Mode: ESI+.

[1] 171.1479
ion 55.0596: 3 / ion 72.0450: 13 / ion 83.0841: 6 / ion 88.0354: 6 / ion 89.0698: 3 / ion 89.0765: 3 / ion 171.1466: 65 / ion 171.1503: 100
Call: Tentatively 3-Cyclohexyl-1,1-dimethylurea, CN(C)C(=O)NC1CCCCC1 (C9H18N2O, [M+H]+). (p = 0.57). It comes off at 6.1 min.
Possible structures for C9H18N2O [M+H]+ (probability): 3-Cyclohexyl-1,1-dimethylurea, CN(C)C(=O)NC1CCCCC1 0.57; something else 0.43
Peaks: 171.1503 C9H19N2O+ precursor; 89.0698 C3H9N2O+ loss of C6H10; 83.0841 C6H11+ loss of C3H8N2O; 72.0450 C3H6NO+ loss of C6H13N

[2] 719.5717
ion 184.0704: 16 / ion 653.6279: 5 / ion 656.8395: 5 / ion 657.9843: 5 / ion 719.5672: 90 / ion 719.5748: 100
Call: Tentative composition C39H80N2O7P+. It comes off at 6.9 min.

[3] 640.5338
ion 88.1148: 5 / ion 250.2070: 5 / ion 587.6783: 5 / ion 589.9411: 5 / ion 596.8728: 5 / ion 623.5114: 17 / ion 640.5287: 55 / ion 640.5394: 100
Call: Likely inorganic or metal-containing ion. (p = 0.65). It comes off at 12.1 min.

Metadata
Species: Homo sapiens
Preparation in this study: Plasma lipid extraction; UPLC (ACQUITY H-Class) coupled to TripleTOF 5600 mass spectrometer.
Material: plasma
Clinical group: cervical cancer
Study: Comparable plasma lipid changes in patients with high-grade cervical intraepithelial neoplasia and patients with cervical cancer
Tags: Cervical cancer, Lipid metabolism
Accession: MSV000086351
